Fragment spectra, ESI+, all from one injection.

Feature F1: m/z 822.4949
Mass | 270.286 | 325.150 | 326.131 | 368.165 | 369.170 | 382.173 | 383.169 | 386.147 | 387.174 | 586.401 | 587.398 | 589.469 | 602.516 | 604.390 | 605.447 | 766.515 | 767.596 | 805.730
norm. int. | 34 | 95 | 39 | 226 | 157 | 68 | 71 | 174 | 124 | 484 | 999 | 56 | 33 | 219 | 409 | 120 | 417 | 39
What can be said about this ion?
Best ion formula, uncertain: C44H72NO13+. A better scan would help confirm this. (p = 0.73). RT = 42.5 min.
Peak formulas, by exact mass: 605.447 = C39H59NO4+•; 604.390 = C27H58NO13+; 589.469 = C33H65O8+; 587.398 = C28H59O12+; 387.174 = C29H23O+; 383.169 = C19H27O8+; 369.170 = C22H25O5+; 368.165 = C25H22NO2+; 325.150 = C13H25O9+

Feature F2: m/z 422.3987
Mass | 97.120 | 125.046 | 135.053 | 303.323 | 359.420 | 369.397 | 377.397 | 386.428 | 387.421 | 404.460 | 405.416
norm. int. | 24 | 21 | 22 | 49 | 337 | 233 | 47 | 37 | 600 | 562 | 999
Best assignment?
Best ion formula, uncertain: C27H52NO2+. A better scan would help confirm this. Some main peaks are unassigned, so the spectrum may be mixed. RT = 41.3 min

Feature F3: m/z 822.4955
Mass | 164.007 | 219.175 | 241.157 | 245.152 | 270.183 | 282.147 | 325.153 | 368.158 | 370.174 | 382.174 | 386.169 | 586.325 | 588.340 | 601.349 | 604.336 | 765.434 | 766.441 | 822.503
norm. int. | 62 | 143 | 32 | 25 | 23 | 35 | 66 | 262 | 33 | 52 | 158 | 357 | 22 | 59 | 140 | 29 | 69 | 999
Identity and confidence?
Likely formula C48H69N3O7 ([M+Na]+, ion C48H69N3NaO7+). (p = 0.89). RT = 42.6 min.
Peak formulas, by exact mass: 822.503 = C48H69N3NaO7+ precursor; 766.441 = C44H61N3NaO7+ (C4H8 lost); 601.349 = C36H50NaO6+; 588.340 = C33H47N3NaO5+; 386.169 = C18H25N3NaO5+; 382.174 = C19H25N3NaO4+; 370.174 = C18H25N3NaO4+; 368.158 = C18H23N3NaO4+; 325.153 = C17H22N2NaO3+; 282.147 = C16H21NNaO2+; 270.183 = C16H25NNaO+; 245.152 = C14H22NaO2+; 241.157 = C15H22NaO+; 219.175 = C15H23O+; 164.007 = C4H3N3NaO3+
Chance of each structure for C48H69N3O7 [M+Na]+: CC(C)(C)c1cc(Cn2c(=O)n(Cc3cc(C(C)(C)C)c(O)c(C(C)(C)C)c3)c(=O)n(Cc3cc(C(C)(C)C)c(O)c(C(C)(C)CO)c3)c2=O)cc(C(C)(C)C)c1O (in silico), p=7%; CC(C)(C)c1cc(Cn2c(=O)n(Cc3cc(C(C)(C)C)c(O)c(C(C)(C)C)c3)c(=O)n(C(O)c3cc(C(C)(C)C)c(O)c(C(C)(C)C)c3)c2=O)cc(C(C)(C)C)c1O (in silico), p=4%; CC(C)(C)c1cc(Cn2c(=O)n(Cc3cc(C(C)(C)C)c(O)c(C(C)(C)C)c3)c(=O)n(Cc3cc(C(C)(C)C)c(O)c(C(C)(C)C)c3O)c2=O)cc(C(C)(C)C)c1O (in silico), p=4%; none of these, p=85%

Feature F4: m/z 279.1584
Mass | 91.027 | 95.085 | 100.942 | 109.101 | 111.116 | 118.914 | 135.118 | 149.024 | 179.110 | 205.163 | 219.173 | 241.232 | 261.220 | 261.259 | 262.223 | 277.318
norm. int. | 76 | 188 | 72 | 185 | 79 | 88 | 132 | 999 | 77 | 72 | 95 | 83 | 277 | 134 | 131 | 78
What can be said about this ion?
Likely formula C16H22O4 ([M+H]+, ion C16H23O4+). Likely class: Benzene and substituted derivatives. (p = 0.84). RT = 41.8 min.
Peak formulas, by exact mass: 149.024 = C8H5O3+ (C8H18O lost); 135.118 = C10H15+ (C6H8O4 lost); 111.116 = C8H15+ (C8H8O4 lost); 109.101 = C8H13+ (C8H10O4 lost); 95.085 = C7H11+ (C9H12O4 lost)
Chance of each structure for C16H22O4 [M+H]+: Dibutyl phthalate, CCCCOC(=O)c1ccccc1C(=O)OCCCC, p=10%; Diisobutyl phthalate, CC(C)COC(=O)c1ccccc1C(=O)OCC(C)C, p=3%; Octyl hydrogen phthalate, CCCCCCCCOC(=O)c1ccccc1C(=O)O, p=3%; none of these, p=84%

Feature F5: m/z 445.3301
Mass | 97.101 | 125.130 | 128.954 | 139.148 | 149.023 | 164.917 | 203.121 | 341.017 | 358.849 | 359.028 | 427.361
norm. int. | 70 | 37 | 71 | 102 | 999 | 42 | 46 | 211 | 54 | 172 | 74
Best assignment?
Likely formula C28H44O4 ([M+H]+, ion C28H45O4+). (p = 0.82). RT = 42.7 min.
Peak formulas, by exact mass: 149.023 = C8H5O3+; 139.148 = C10H19+; 97.101 = C7H13+
Chance of each structure for C28H44O4 [M+H]+: CCCCCCC=CCCOC(=O)c1ccccc1C(=O)OCCCCCCCCCC (in silico), p=11%; none of these, p=89%

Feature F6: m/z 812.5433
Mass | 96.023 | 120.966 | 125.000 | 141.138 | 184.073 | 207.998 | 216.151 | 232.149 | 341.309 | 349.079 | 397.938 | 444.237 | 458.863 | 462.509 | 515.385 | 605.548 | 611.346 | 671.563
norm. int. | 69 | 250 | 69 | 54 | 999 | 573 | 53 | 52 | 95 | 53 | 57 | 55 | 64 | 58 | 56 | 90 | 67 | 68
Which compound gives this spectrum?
Probably PS 38:4, C44H78NO10P, as [M+H]+. (p = 0.79). RT = 40.8 min.
Peak formulas, by exact mass: 671.563 = C43H75O5+ (CH4NO5P lost); 515.385 = C29H56O5P+; 184.073 = C5H15NO4P+; 125.000 = C2H6O4P+

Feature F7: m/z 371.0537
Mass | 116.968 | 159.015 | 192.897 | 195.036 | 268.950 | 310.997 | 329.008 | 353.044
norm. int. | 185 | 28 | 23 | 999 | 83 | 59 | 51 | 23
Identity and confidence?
Likely metal adduct ion. (p = 0.78). RT = 41.9 min

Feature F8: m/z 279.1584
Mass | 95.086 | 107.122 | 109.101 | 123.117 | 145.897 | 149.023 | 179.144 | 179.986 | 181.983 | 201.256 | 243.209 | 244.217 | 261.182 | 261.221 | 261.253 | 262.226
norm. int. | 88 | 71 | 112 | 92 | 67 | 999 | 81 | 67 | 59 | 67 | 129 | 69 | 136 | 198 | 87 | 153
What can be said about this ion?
Likely formula C16H22O4 ([M+H]+, ion C16H23O4+). Likely class: Benzene and substituted derivatives. A better scan would help confirm this. (p = 0.89). RT = 40.7 min.
Peak formulas, by exact mass: 179.144 = C12H19O+ (C4H4O3 lost); 149.023 = C8H5O3+ (C8H18O lost); 123.117 = C9H15+ (C7H8O4 lost); 109.101 = C8H13+ (C8H10O4 lost); 95.086 = C7H11+ (C9H12O4 lost)
Chance of each structure for C16H22O4 [M+H]+: Dibutyl phthalate, CCCCOC(=O)c1ccccc1C(=O)OCCCC, p=27%; Octyl hydrogen phthalate, CCCCCCCCOC(=O)c1ccccc1C(=O)O, p=4%; Diisobutyl phthalate, CC(C)COC(=O)c1ccccc1C(=O)OCC(C)C, p=3%; none of these, p=66%

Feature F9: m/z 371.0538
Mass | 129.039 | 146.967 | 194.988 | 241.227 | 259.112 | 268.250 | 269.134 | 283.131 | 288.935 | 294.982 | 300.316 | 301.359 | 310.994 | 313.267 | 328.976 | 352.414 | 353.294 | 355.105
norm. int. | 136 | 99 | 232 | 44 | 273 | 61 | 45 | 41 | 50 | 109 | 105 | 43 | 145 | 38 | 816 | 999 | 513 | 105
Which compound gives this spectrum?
Likely metal adduct ion. A better scan would help confirm this. (p = 0.76). RT = 43.0 min

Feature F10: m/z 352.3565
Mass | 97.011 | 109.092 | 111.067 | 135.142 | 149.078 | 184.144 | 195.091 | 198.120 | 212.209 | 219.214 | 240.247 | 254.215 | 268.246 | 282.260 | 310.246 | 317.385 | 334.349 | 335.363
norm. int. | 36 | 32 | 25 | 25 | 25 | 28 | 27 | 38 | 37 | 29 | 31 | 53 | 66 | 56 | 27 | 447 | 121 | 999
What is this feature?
Composition C23H46NO+; not identified further. A better scan would help confirm this. Some main peaks are unassigned, so the spectrum may be mixed. RT = 42.0 min

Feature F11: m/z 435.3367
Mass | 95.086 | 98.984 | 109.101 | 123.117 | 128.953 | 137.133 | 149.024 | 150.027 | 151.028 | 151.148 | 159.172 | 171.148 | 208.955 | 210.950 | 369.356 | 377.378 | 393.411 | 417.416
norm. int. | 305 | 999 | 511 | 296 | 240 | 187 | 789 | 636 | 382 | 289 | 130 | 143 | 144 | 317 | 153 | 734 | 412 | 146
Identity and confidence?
Fragments with one fitting formula: 151.148 C11H19+, 137.133 C10H17+, 123.117 C9H15+, 109.101 C8H13+, 95.086 C7H11+. No formula scored well. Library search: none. RT = 41.2 min

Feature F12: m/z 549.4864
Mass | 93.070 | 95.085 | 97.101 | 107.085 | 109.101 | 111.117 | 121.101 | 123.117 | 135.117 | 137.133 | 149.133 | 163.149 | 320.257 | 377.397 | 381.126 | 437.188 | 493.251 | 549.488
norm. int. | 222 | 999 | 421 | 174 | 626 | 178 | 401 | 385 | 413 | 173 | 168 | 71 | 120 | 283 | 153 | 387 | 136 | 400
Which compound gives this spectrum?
Likely formula C35H66O5 ([M+H-H2O]+, ion C35H65O4+). Likely class: Glycerolipids. (p = 0.88). RT = 42.2 min.
Peak formulas, by exact mass: 549.488 = C35H65O4+ precursor; 163.149 = C12H19+; 149.133 = C11H17+; 137.133 = C10H17+; 135.117 = C10H15+; 123.117 = C9H15+; 121.101 = C9H13+; 111.117 = C8H15+; 109.101 = C8H13+; 107.085 = C8H11+; 97.101 = C7H13+; 95.085 = C7H11+; 93.070 = C7H9+

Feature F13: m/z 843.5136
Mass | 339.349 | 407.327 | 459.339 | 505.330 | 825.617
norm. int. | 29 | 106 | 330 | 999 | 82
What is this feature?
Best ion formula, uncertain: C46H77NaO10P+. RT = 42.5 min

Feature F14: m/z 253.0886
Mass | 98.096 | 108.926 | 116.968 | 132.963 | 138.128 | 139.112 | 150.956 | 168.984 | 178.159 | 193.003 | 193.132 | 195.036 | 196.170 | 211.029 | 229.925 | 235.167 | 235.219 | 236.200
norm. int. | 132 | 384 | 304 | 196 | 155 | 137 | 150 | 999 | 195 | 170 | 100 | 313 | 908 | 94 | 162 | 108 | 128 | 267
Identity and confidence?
Fragments with one fitting formula: 139.112 C9H15O+. No formula scored well. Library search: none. RT = 42.9 min

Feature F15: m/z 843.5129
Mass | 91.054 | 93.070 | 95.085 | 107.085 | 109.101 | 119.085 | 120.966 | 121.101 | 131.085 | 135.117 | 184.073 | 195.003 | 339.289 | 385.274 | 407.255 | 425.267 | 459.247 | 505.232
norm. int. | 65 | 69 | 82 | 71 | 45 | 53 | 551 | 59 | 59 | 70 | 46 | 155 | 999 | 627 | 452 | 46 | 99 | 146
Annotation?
Best ion formula, uncertain: C46H77NaO10P+. RT = 41.4 min.
Peak formulas, by exact mass: 505.232 = C25H39NaO7P+; 459.247 = C21H41NaO7P+; 385.274 = C25H37O3+; 339.289 = C21H39O3+; 195.003 = C3H9NaO6P+; 135.117 = C10H15+; 131.085 = C10H11+; 121.101 = C9H13+; 119.085 = C9H11+; 109.101 = C8H13+; 107.085 = C8H11+; 95.085 = C7H11+; 93.070 = C7H9+; 91.054 = C7H7+

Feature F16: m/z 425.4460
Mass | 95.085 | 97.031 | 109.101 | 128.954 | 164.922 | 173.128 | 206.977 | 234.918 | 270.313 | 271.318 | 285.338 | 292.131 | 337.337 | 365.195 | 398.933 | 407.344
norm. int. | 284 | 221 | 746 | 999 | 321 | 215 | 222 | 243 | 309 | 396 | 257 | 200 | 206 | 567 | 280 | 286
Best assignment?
Fragments with one fitting formula: 109.101 C8H13+, 95.085 C7H11+. No formula scored well. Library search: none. RT = 40.7 min

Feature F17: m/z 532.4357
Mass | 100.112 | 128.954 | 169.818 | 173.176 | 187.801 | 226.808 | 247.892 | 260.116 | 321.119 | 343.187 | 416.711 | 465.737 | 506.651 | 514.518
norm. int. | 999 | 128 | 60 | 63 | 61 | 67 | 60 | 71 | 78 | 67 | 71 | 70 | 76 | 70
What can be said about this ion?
Fragments with one fitting formula: 173.176 C8H21N4+, 100.112 C6H14N+. No formula scored well. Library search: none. RT = 41.7 min

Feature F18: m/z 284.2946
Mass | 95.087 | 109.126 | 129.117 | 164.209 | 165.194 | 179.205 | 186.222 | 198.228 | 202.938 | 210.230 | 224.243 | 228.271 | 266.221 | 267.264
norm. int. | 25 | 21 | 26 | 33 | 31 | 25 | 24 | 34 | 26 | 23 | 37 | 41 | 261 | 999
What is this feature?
Best ion formula, uncertain: C18H38NO+. Some main peaks are unassigned, so the spectrum may be mixed. RT = 41.4 min

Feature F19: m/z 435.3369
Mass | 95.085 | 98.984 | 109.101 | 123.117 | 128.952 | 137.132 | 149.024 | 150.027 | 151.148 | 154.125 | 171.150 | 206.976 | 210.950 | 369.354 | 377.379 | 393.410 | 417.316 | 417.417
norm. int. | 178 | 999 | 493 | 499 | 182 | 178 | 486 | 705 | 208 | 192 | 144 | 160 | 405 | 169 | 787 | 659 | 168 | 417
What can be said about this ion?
Fragments with one fitting formula: 151.148 C11H19+, 137.132 C10H17+, 123.117 C9H15+, 109.101 C8H13+, 95.085 C7H11+. No formula scored well. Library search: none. RT = 42.3 min

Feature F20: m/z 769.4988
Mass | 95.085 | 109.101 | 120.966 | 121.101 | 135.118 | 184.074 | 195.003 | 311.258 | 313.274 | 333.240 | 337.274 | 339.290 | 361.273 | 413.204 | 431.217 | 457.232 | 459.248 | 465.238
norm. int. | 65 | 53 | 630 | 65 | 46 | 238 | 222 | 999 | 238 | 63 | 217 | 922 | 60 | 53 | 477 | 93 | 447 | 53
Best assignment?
Best ion formula, uncertain: C40H75NaO10P+. Likely class: Glycerophospholipids. (p = 0.69). RT = 42.8 min.
Peak formulas, by exact mass: 465.238 = C23H39NaO6P+; 459.248 = C21H41NaO7P+; 457.232 = C21H39NaO7P+; 431.217 = C19H37NaO7P+; 339.290 = C21H39O3+; 337.274 = C21H37O3+; 333.240 = C19H34NaO3+; 313.274 = C19H37O3+; 311.258 = C19H35O3+; 195.003 = C3H9NaO6P+; 184.074 = C9H12O4+•; 135.118 = C10H15+; 121.101 = C9H13+; 109.101 = C8H13+; 95.085 = C7H11+

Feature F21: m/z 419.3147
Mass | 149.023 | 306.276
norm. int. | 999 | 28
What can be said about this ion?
Likely formula C26H42O4 ([M+H]+, ion C26H43O4+). Likely class: Benzene and substituted derivatives. (p = 0.77). RT = 42.1 min.
Peak formulas, by exact mass: 149.023 = C8H5O3+
Chance of each structure for C26H42O4 [M+H]+: Diisononyl phthalate, CC(C)CCCCCCOC(=O)c1ccccc1C(=O)OCCCCCCC(C)C, p=30%; Octyl decyl phthalate, CCCCCCCCCCOC(=O)c1ccccc1C(=O)OCCCCCCCC, p=4%; Dinonyl phthalate, CCCCCCCCCOC(=O)c1ccccc1C(=O)OCCCCCCCCC, p=3%; none of these, p=63%

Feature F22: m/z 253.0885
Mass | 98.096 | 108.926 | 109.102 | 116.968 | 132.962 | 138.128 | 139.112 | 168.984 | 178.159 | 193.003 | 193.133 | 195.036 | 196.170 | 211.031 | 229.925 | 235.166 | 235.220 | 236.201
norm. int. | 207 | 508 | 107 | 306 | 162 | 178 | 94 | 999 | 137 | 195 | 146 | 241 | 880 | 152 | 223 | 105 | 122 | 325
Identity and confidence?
Fragments with one fitting formula: 139.112 C9H15O+, 109.102 C8H13+. No formula scored well. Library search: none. RT = 41.8 min

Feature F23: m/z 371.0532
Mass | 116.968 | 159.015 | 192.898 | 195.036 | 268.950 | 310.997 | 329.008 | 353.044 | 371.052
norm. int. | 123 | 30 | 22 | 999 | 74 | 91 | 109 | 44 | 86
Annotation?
Likely metal adduct ion. (p = 0.78). RT = 40.8 min

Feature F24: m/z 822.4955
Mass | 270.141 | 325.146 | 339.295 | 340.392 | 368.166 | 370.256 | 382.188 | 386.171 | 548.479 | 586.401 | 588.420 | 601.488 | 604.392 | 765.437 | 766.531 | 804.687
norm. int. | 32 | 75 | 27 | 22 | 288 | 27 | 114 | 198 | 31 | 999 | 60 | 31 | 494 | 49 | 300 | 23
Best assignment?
Best ion formula, uncertain: C44H72NO13+. A better scan would help confirm this. Some main peaks are unassigned, so the spectrum may be mixed. RT = 42.6 min

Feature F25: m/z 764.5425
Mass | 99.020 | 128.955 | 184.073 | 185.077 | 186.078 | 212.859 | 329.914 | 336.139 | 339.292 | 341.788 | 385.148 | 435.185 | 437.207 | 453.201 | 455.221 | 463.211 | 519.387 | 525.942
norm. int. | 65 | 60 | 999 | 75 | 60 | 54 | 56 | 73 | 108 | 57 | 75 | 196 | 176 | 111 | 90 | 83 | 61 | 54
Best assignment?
Best ion formula, uncertain: C40H79NO10P+. Likely class: Glycerophospholipids. (p = 0.77). RT = 41.2 min.
Peak formulas, by exact mass: 339.292 = C24H37N+•; 184.073 = C5H15NO4P+; 99.020 = CH8O3P+

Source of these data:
Species: Homo sapiens
Mass spectrometer: LTQ Orbitrap Velos
Study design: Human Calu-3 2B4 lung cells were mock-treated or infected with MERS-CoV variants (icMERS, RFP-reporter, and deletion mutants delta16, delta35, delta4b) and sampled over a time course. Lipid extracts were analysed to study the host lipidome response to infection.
Treatment: MERS-CoV delta4b mutant infection
Material: Calu-3 2B4 cells
Time: 12 hours
Method: lipidomics, positive mode
Data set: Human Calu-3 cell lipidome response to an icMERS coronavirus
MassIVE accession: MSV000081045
